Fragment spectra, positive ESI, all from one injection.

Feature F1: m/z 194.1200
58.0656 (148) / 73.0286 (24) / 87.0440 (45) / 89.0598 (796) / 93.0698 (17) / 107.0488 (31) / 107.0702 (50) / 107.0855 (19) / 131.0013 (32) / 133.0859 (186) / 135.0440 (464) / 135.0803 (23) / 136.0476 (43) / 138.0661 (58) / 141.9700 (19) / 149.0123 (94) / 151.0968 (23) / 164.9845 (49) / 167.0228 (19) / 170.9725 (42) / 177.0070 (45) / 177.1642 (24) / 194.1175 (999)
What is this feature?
Ion C11H16NO2+, likely [M+H]+ of C11H15NO2; structure open. tR 0.2 min.
Fragment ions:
58.0656 C3H8N+
87.0440 C4H7O2+
135.0440 C8H7O2+ loss of C3H9N
194.1175 C11H16NO2+ (precursor)

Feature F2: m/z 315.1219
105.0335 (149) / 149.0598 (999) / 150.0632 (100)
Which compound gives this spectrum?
[M+H]+ of C18H18O5, probably Diethylene glycol dibenzoate, O=C(OCCOCCOC(=O)c1ccccc1)c1ccccc1. tR 0.2 min.
Structure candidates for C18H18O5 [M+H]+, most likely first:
Diethylene glycol dibenzoate, O=C(OCCOCCOC(=O)c1ccccc1)c1ccccc1 (0.84)
other (0.16)
Fragment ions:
105.0335 C7H5O+ benzoyl
149.0598 C9H9O2+ (piece *CCOC(=O)c1ccccc1)

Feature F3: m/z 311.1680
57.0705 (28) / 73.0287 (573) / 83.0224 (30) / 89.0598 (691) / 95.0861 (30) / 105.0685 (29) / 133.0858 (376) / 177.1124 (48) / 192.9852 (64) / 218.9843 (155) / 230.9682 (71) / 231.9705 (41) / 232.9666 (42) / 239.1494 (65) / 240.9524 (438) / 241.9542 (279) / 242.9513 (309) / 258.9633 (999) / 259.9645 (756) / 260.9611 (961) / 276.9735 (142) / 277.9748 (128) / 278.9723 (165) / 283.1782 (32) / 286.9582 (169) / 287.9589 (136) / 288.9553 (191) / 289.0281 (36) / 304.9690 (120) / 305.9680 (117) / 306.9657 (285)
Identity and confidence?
Tentative composition C13H27O8+. This scan alone may not settle the call. Much of the strong signal is not assigned to this ion. tR 0.2 min.

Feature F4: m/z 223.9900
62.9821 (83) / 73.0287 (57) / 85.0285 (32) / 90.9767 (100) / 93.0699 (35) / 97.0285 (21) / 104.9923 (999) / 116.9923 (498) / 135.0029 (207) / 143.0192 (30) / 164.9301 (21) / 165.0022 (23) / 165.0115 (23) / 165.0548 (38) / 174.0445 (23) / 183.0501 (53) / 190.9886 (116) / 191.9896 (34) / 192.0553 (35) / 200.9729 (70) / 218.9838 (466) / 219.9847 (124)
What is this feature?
Likely inorganic or metal-containing ion. This scan alone may not settle the call. tR 0.2 min.

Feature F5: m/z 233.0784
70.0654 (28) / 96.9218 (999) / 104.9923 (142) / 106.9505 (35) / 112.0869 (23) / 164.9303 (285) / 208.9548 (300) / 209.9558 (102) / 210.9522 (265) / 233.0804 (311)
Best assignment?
Composition C11H14NaO4+; not identified further. This ion alone may not settle the call. Much of the strong signal is not assigned to this ion. tR 0.2 min.

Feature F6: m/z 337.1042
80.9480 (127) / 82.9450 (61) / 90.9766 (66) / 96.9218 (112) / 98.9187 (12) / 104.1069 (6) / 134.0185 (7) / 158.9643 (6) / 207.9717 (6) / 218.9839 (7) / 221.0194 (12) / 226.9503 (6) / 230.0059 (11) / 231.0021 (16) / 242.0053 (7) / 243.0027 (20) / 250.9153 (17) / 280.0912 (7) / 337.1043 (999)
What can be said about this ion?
Composition C18H18NaO5+; not identified further. This ion alone may not settle the call. tR 0.2 min.

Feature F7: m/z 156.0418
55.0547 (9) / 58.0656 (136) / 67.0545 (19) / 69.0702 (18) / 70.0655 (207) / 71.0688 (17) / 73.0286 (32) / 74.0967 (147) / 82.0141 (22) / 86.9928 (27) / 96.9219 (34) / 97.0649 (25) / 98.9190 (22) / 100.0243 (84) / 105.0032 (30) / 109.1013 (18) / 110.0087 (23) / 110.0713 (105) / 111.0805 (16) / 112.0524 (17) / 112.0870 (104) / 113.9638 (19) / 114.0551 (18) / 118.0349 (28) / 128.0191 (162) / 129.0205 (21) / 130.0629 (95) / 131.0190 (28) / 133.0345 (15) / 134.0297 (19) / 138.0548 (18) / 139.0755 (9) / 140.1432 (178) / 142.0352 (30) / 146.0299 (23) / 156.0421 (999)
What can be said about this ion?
Tentative composition C3H11NO4P+. The call may need more than this one scan. tR 0.3 min.

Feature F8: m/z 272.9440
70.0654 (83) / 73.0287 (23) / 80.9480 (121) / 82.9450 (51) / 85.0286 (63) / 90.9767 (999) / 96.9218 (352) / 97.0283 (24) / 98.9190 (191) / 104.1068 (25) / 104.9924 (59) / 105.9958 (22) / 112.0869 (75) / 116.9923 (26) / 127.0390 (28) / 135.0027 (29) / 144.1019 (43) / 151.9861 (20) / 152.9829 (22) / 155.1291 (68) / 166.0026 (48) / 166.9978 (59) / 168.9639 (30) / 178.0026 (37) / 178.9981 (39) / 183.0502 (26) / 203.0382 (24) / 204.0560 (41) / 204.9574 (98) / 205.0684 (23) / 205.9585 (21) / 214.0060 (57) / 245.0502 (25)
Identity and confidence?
Likely inorganic or metal-containing ion. This scan alone may not settle the call. tR 0.3 min.

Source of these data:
Organism: Homo sapiens
Mass spectrometer: Q Exactive
Study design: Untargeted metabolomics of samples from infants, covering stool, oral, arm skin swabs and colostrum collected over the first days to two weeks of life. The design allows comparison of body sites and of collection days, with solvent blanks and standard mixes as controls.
Run details: time: day 0; method: C18 reverse phase, positive ESI, Q Exactive; extract: ethanol-water (9:1); material: oral cavity swab
